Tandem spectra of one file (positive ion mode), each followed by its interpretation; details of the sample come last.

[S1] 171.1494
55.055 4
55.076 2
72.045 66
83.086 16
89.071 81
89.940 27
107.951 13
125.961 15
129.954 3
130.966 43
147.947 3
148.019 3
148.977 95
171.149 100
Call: Tentative composition C9H19N2O+. It comes off at 145 s.

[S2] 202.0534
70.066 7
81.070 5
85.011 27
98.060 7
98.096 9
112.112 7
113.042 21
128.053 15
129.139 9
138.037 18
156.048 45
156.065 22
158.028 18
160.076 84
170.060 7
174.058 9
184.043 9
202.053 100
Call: Tentative composition C8H12NO3S+. This spectrum alone may not be enough to confirm it. It comes off at 146 s.
Assigned peaks: m/z 70.066 C4H8N+; m/z 81.070 C6H9+; m/z 85.011 C4H5S+; m/z 98.060 C5H8NO+; m/z 98.096 C6H12N+; m/z 113.042 C6H9S+; m/z 128.053 C6H10NS+; m/z 138.037 C7H8NS+; m/z 156.048 C7H10NOS+; m/z 156.065 C7H10NO3+; m/z 158.028 C6H8NO2S+; m/z 174.058 C7H12NO2S+; m/z 184.043 C8H10NO2S+; m/z 202.053 precursor

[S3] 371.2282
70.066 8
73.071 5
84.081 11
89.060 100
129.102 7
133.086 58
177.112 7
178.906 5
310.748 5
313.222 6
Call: Small ions: 133.086 C6H13O3+, 129.102 C6H13N2O+, 89.060 C4H9O2+, 84.081 C5H10N+, 70.066 C4H8N+. Often a marker: 133.086 (polyethylene glycol unit), 89.060 (polyethylene glycol unit); isomers are possible. Ranked ion formulas (unconfirmed): C17H31N4O5+, score 0.15. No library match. It comes off at 147 s.

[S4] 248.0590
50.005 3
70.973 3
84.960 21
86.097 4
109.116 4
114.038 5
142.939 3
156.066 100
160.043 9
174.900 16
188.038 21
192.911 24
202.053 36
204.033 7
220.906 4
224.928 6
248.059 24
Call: Mass differences fit CH2O2 to 202.053, C2H4O2 to 188.038. Ranked ion formulas (unconfirmed): C9H14NO5S+, score 0.79. If right, neutral C9H13NO5S, [M+H]+. Under C9H14NO5S+: fragment formulas: 204.033 C7H10NO4S+, 202.053 C8H12NO3S+, 188.038 C7H10NO3S+, 160.043 C6H10NO2S+, 156.066 C7H10NO3+, 114.038 C5H8NS+, 86.097 C5H12N+. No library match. It comes off at 148 s.

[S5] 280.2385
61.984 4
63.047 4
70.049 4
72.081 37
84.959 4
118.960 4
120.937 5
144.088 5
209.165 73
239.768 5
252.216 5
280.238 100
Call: C16H30N3O+; most likely C16H29N3O as [M+H]+. No structure assigned. This scan alone may not settle the call. It comes off at 154 s.
Assigned peaks: m/z 72.081 C4H10N+; m/z 209.165 C12H21N2O+; m/z 280.238 precursor

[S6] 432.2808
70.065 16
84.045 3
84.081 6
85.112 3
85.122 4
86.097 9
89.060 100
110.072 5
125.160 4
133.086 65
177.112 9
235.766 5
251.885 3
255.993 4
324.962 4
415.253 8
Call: Likely Nonaethylene glycol, OCCOCCOCCOCCOCCOCCOCCOCCOCCO (C18H38O10, [M+NH4]+). It comes off at 157 s.
Assigned peaks: m/z 89.060 C4H9O2+ (piece *CCOCCO); m/z 133.086 C6H13O3+ (piece *CCOCCOCCO); m/z 177.112 C8H17O4+ (piece *CCOCCOCCOCCO)
Ranked candidates for C18H38O10 [M+NH4]+: Nonaethylene glycol, OCCOCCOCCOCCOCCOCCOCCOCCOCCO: 0.84; not listed: 0.16

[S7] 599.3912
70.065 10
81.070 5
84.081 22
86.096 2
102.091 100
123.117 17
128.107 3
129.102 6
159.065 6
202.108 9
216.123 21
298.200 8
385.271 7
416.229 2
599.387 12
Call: Small ions: 159.065 C7H11O4+, 129.102 C6H13N2O+, 123.117 C9H15+, 102.091 C5H12NO+, 84.081 C5H10N+, 70.065 C4H8N+. Often a marker: 84.081 (lysine or pipecolate immonium); isomers are possible. Ranked ion formulas (unconfirmed): C32H51N6O5+, score 0.12. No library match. It comes off at 158 s.

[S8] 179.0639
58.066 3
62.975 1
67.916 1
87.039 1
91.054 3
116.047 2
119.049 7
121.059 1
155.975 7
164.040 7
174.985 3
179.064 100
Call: Small ions: 91.054 C7H7+. Often a marker: 91.054 (benzyl or tropylium); isomers are possible. Formula: undetermined. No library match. It comes off at 158 s.

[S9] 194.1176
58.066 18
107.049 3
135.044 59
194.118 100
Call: [M]+ of C11H16NO2; best candidate, uncertain: (4-carboxyphenyl)methyl-trimethylazanium, C[N+](C)(C)Cc1ccc(C(=O)O)cc1. It comes off at 159 s.
Assigned peaks: m/z 58.066 C3H8N+; m/z 107.049 C7H7O+; m/z 135.044 C8H7O2+; m/z 194.118 precursor
Ranked candidates for C11H16NO2 [M]+: (4-carboxyphenyl)methyl-trimethylazanium, C[N+](C)(C)Cc1ccc(C(=O)O)cc1: 0.58; (3-carboxyphenyl)methyl-trimethylazanium, C[N+](C)(C)Cc1cccc(C(=O)O)c1: 0.06; not listed: 0.36

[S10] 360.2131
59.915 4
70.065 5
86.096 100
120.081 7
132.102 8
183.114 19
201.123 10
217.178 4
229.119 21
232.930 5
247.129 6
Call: [M+H]+ of C16H29N3O6; a weak lead is Leu-Asp-Ile, CCC(C)C(NC(=O)C(CC(=O)O)NC(=O)C(N)CC(C)C)C(=O)O or something close to it. It comes off at 165 s.
Assigned peaks: m/z 70.065 C4H8N+; m/z 86.096 C5H12N+; m/z 120.081 C8H10N+; m/z 132.102 C6H14NO2+; m/z 183.114 C9H15N2O2+; m/z 201.123 C9H17N2O3+; m/z 229.119 C10H17N2O4+; m/z 247.129 C10H19N2O5+
Ranked candidates for C16H29N3O6 [M+H]+: Ile-Asp-Ile, CCC(C)C(N)C(=O)NC(CC(=O)O)C(=O)NC(C(=O)O)C(C)CC: 0.13; Leu-Asp-Ile, CCC(C)C(NC(=O)C(CC(=O)O)NC(=O)C(N)CC(C)C)C(=O)O: 0.08; Ile-Asp-Leu, CCC(C)C(N)C(=O)NC(CC(=O)O)C(=O)NC(CC(C)C)C(=O)O: 0.06; Leu-Asp-Leu, CC(C)CC(N)C(=O)NC(CC(=O)O)C(=O)NC(CC(C)C)C(=O)O: 0.06; not listed: 0.67

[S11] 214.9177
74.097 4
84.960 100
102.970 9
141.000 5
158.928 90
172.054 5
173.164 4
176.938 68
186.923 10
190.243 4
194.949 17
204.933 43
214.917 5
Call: Likely inorganic or metal-containing ion. It comes off at 166 s.

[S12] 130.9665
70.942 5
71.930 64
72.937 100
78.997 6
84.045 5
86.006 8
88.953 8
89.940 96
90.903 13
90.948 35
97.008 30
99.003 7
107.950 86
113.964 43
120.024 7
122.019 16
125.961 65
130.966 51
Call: Likely iron adduct ion: FeC2H5NO2+. It comes off at 168 s.

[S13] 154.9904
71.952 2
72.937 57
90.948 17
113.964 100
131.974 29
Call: Likely inorganic or metal-containing ion. It comes off at 172 s.

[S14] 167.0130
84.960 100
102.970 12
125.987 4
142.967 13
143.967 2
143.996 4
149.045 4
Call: Likely calcium adduct ion: CaC5H7N2O2+. It comes off at 173 s.

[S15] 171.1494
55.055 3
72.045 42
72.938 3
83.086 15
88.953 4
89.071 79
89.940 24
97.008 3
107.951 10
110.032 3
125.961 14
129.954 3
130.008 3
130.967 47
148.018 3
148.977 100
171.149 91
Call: Tentative composition C9H19N2O+. It comes off at 175 s.

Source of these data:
Organism: Mus musculus
Instrument: Q Exactive
Preparation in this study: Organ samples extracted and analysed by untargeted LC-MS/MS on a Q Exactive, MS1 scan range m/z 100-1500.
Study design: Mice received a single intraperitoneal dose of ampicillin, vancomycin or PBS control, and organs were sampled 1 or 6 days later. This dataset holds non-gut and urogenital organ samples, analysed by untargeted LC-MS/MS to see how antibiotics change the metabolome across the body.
Material: brain
Sex: female
Study: ABX 3D Mouse Plates 22-28
